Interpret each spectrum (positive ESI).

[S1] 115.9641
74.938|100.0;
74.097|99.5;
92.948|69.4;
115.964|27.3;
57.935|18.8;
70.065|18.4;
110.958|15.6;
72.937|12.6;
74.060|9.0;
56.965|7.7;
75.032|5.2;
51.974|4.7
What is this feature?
Reads as inorganic or metal-containing ion. Estimated probability 0.80. Retention 6.6 min.

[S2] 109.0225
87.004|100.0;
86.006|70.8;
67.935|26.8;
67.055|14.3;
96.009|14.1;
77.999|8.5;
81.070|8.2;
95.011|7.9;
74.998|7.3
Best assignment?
No confident match or formula. Retention 7.2 min.

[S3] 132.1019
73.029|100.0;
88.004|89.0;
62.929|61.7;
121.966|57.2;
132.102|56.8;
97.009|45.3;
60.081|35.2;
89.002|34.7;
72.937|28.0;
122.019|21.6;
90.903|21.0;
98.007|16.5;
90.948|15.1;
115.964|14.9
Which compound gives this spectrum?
Composition C6H14NO2+; not identified further. Some main peaks are unassigned, so the spectrum may be mixed. Retention 7.0 min.

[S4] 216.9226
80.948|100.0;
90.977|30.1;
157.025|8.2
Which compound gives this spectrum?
Likely salt cluster ion: C2H2O4ClNa4+. Estimated probability 0.97. Retention 7.0 min.

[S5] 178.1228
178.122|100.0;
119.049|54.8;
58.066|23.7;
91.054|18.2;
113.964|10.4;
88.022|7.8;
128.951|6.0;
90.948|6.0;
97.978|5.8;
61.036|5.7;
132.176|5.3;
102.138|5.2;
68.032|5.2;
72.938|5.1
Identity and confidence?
Composition C11H16NO+; not identified further. This scan alone may not settle the call. Estimated probability 0.97. Retention 6.8 min.
Possible structures for C11H16NO [M]+ (probability): (2-formylphenyl)methyl-trimethylazanium, C[N+](C)(C)Cc1ccccc1C=O 25%; trimethyl(phenacyl)azanium, C[N+](C)(C)CC(=O)c1ccccc1 15%; (3-formylphenyl)methyl-trimethylazanium, C[N+](C)(C)Cc1cccc(C=O)c1 9%; (4-formylphenyl)methyl-trimethylazanium, C[N+](C)(C)Cc1ccc(C=O)cc1 6%; something else 45%
Peaks: 178.122 C11H16NO+ precursor; 119.049 C8H7O+ (loss of C3H9N); 91.054 C7H7+ (loss of C4H9NO); 58.066 C3H8N+ (loss of C8H8O)

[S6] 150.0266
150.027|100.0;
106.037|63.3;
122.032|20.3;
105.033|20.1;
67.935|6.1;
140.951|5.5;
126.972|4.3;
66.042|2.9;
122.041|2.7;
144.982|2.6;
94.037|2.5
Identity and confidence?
Neutral losses: CO to 122.032, CO2 to 106.037. Retention 6.7 min.

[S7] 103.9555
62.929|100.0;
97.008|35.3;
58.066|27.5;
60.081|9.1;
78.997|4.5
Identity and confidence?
No confident match or formula. Retention 6.9 min.

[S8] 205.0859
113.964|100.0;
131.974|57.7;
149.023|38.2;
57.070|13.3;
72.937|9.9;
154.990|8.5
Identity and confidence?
Composition C12H13O3+; not identified further. This scan alone may not settle the call. Some main peaks are unassigned, so the spectrum may be mixed. Retention 6.8 min.

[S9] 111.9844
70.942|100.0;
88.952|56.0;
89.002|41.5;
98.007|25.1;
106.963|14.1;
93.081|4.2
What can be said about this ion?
Reads as inorganic or metal-containing ion. Estimated probability 0.80. Retention 6.7 min.

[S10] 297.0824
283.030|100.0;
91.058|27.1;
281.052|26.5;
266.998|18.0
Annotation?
Likely iron adduct ion: FeC10H25O4S+. Estimated probability 0.68. Retention 6.8 min.

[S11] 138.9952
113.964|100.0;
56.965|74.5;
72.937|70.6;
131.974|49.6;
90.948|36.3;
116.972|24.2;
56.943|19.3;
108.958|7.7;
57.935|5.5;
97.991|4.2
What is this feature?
Reads as inorganic or metal-containing ion. Estimated probability 0.80. Retention 7.1 min.

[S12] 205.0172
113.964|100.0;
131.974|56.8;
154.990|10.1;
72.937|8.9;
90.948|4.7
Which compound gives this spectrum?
Reads as inorganic or metal-containing ion. Estimated probability 0.80. Retention 6.9 min.

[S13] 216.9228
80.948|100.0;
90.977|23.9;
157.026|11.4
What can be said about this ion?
Likely salt cluster ion: C2H2O4ClNa4+. Estimated probability 0.97. Retention 6.7 min.

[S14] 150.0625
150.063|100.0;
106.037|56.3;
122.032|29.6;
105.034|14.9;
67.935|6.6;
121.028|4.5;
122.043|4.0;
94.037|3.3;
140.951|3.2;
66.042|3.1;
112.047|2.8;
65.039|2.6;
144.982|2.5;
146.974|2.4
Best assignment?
Tentative composition C9H9O2+. The selected precursor is its M+1 isotope peak. Retention 6.8 min.

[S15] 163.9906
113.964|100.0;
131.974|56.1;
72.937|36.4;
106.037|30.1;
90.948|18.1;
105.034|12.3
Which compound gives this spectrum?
Reads as inorganic or metal-containing ion. Estimated probability 0.80. Retention 6.6 min.

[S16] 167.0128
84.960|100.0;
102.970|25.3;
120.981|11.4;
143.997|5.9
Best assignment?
Reads as inorganic or metal-containing ion. Estimated probability 0.80. Retention 6.9 min.

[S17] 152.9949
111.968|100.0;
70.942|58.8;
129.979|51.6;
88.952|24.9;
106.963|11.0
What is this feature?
Reads as inorganic or metal-containing ion. Estimated probability 0.80. Retention 6.7 min.

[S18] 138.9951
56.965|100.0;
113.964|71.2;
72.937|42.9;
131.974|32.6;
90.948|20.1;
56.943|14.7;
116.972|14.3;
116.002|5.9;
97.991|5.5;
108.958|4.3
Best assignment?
Reads as inorganic or metal-containing ion. Estimated probability 0.80. Retention 6.7 min.

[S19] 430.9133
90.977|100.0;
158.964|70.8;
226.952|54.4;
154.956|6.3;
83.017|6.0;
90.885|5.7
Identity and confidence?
Likely salt cluster ion: C6H6O12Na7+. Estimated probability 0.84. Retention 7.1 min.

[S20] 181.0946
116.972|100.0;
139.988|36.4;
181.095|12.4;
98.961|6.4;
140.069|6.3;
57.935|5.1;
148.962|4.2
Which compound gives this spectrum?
Tentative composition C7H14N2NaO2+. Some main peaks are unassigned, so the spectrum may be mixed. Retention 6.6 min.

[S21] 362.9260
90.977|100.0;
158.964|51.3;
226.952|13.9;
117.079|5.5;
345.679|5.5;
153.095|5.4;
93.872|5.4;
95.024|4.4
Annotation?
Likely salt cluster ion: C5H5O10Na6+. Estimated probability 0.94. Retention 7.1 min.

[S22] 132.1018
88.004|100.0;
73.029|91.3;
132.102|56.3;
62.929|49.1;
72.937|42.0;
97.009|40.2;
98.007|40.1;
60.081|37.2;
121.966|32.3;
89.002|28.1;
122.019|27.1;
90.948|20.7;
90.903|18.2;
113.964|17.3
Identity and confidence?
Composition C6H14NO2+; not identified further. Some main peaks are unassigned, so the spectrum may be mixed. Retention 6.6 min.

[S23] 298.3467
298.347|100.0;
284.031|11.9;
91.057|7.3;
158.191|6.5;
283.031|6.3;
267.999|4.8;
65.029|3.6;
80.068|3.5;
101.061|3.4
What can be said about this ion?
Tentative composition C20H44N+. This scan alone may not settle the call. Retention 6.8 min.

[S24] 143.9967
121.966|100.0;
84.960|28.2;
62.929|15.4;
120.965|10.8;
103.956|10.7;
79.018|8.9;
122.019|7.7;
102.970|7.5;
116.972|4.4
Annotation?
Reads as inorganic or metal-containing ion. Estimated probability 0.80. Retention 6.9 min.

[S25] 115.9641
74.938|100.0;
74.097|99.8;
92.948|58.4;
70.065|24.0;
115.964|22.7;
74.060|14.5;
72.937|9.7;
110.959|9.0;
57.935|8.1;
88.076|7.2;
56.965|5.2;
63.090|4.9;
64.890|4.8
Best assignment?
Reads as inorganic or metal-containing ion. Estimated probability 0.80. Retention 7.0 min.

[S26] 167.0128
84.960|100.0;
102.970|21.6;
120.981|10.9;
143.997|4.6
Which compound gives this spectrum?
Reads as inorganic or metal-containing ion. Estimated probability 0.80. Retention 6.5 min.

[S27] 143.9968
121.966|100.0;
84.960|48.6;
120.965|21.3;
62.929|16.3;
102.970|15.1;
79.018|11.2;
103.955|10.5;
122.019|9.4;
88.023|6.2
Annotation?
Reads as inorganic or metal-containing ion. This scan alone may not settle the call. Estimated probability 0.78. Retention 6.5 min.

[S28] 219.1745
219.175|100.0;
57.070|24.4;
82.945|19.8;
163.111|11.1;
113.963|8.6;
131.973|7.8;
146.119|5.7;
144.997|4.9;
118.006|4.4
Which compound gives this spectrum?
C15H23O+; most likely C15H22O as [M+H]+. No structure assigned. Retention 6.6 min.

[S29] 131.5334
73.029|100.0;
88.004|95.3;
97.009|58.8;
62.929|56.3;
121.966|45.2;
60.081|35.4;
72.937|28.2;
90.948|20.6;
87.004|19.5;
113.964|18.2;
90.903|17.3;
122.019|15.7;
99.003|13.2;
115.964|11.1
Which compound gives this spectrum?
No confident match or formula. Retention 6.9 min.

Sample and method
Mass spectrometer: Q Exactive
Method: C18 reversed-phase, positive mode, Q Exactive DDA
Run type: blank
Title: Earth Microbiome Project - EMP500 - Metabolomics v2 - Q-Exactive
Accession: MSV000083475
